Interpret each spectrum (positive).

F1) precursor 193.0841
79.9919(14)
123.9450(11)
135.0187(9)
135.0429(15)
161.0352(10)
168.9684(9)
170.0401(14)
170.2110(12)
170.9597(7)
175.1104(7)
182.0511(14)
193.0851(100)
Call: Best ion formula, uncertain: C11H13O3+. This scan alone may not settle the call. RT = 1.9 min

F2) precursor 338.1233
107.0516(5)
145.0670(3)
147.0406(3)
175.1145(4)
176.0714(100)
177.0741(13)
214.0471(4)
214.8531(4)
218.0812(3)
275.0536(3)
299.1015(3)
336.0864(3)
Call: C16H20NO7+; most likely C16H19NO7 as [M+H]+. No structure assigned. This scan alone may not settle the call. (p = 0.91). RT = 1.8 min.
Possible structures for C16H19NO7 [M+H]+ (probability): Cn1c(=O)cc(OC2OC(CO)C(O)C(O)C2O)c2ccccc21 (in silico): 0.13 | none of these: 0.87
Peak assignments: m/z 176.0714 C10H10NO2+

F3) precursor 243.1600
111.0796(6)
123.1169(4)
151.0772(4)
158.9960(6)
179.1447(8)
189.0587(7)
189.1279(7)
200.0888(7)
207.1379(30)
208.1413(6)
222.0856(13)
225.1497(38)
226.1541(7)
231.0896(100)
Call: C13H23O4+; most likely C13H22O4 as [M+H]+. No structure assigned. Much of the strong signal is not assigned to this ion. RT = 2.2 min

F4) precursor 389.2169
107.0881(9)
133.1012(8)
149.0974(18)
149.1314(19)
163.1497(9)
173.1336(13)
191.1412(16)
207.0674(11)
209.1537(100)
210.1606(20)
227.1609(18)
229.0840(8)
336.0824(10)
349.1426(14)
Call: C19H33O8+; most likely C19H32O8 as [M+H]+. No structure assigned. This scan alone may not settle the call. (p = 0.78). RT = 2.1 min.
Possible structures for C19H32O8 [M+H]+ (probability): icariside B5, CC1=CC(=O)CC(C)(C)C1(O)CCC(C)OC1OC(CO)C(O)C(O)C1O: 0.15 | Ascleposide E, CC(=O)CCC1C2(C)COC1(C)CC(OC1OC(CO)C(O)C(O)C1O)C2: 0.06 | 5a,6a-Epoxy-7E-megastigmene-3a,9e-diol 3-glucoside, CC(O)C=CC12OC1(C)CC(OC1OC(CO)C(O)C(O)C1O)CC2(C)C: 0.04 | none of these: 0.75
Peak assignments: m/z 133.1012 C10H13+ | m/z 149.0974 C10H13O+ | m/z 149.1314 C11H17+ | m/z 163.1497 C12H19+ | m/z 173.1336 C13H17+ | m/z 209.1537 C13H21O2+

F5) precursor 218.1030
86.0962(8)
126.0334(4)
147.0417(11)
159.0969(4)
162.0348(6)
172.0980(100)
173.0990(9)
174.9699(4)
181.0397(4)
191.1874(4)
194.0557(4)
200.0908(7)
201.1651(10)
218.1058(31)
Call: Best ion formula, uncertain: C9H16NO5+. Class: Carboxylic acids and derivatives. (p = 0.62). RT = 1.8 min.
Peak assignments: m/z 86.0962 C5H12N+ | m/z 172.0980 C8H14NO3+ | m/z 200.0908 C9H14NO4+

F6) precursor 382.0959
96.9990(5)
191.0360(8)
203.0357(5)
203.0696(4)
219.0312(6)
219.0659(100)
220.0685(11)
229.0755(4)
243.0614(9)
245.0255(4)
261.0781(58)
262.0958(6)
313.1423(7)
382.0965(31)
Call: Best ion formula, uncertain: C17H20NO7S+. (p = 0.78). RT = 1.9 min.
Peak assignments: m/z 191.0360 C7H11O4S+ | m/z 203.0696 C12H11O3+ | m/z 219.0312 C8H11O5S+ | m/z 219.0659 C12H11O4+ | m/z 382.0965 C17H20NO7S+ (precursor)

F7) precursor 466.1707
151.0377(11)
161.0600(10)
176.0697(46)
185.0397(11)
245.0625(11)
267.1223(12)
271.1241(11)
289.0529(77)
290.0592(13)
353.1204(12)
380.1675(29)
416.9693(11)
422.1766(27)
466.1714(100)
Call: Best ion formula, uncertain: C22H28NO10+. Another ion of the same compound would help confirm this. RT = 1.8 min

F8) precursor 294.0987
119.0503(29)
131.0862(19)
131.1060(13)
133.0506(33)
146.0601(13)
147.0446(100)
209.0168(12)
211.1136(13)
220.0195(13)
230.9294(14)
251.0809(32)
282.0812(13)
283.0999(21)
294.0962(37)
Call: Small ions: 131.0862 C10H11+. RT = 1.7 min

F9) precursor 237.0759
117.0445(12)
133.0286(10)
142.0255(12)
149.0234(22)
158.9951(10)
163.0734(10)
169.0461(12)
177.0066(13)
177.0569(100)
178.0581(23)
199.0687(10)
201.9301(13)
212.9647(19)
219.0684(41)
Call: Best ion formula, uncertain: C12H13O5+. Much of the strong signal is not assigned to this ion. RT = 2.0 min

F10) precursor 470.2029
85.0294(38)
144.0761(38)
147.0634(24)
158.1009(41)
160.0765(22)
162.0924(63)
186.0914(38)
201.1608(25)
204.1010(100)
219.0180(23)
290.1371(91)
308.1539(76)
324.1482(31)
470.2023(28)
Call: Best ion formula, uncertain: C22H32NO10+. RT = 2.3 min

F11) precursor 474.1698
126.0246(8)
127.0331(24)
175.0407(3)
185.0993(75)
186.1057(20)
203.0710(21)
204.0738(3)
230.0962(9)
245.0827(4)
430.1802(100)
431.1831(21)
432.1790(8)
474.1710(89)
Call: Tentative formulas, best first: C23H28N3O6S+ (score 0.12, explains 86%). Losses from the precursor: CO2 to 430.1802. RT = 2.1 min

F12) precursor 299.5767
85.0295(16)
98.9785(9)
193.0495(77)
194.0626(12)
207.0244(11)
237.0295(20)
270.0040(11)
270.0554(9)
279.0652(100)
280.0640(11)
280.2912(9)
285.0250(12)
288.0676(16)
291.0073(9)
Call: Small ions: 85.0295 C4H5O2+. RT = 1.7 min

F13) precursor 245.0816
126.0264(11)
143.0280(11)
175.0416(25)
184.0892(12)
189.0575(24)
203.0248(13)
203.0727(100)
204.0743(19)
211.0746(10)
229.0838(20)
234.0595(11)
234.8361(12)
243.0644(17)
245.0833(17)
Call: Best ion formula, uncertain: C14H13O4+. May be an in-source fragment. Much of the strong signal is not assigned to this ion. RT = 2.2 min

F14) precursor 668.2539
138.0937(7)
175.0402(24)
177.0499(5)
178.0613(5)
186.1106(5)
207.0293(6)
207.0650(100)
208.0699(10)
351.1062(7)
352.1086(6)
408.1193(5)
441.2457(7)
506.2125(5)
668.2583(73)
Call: Ion formula C31H42NO15+; adduct and structure open. This scan alone may not settle the call. (p = 0.95). RT = 1.7 min.
Peak assignments: m/z 175.0402 C10H7O3+ | m/z 207.0293 C10H7O5+ | m/z 207.0650 C11H11O4+ | m/z 351.1062 C17H19O8+ | m/z 352.1086 C9H22NO13+ | m/z 668.2583 C31H42NO15+ (precursor)

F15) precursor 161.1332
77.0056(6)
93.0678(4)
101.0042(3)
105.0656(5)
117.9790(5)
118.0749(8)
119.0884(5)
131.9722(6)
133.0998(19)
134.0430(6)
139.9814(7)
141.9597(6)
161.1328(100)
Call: Ion formula C12H17+; adduct and structure open. This scan alone may not settle the call. RT = 1.8 min

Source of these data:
Species: Citrus sinensis
Instrument: maXis 4G
Preparation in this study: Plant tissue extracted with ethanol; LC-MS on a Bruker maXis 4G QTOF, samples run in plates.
This injection: strain: Hamlin; hlb disease rating: 1; material: Roots; genotype: rootstock: Swingle
Project: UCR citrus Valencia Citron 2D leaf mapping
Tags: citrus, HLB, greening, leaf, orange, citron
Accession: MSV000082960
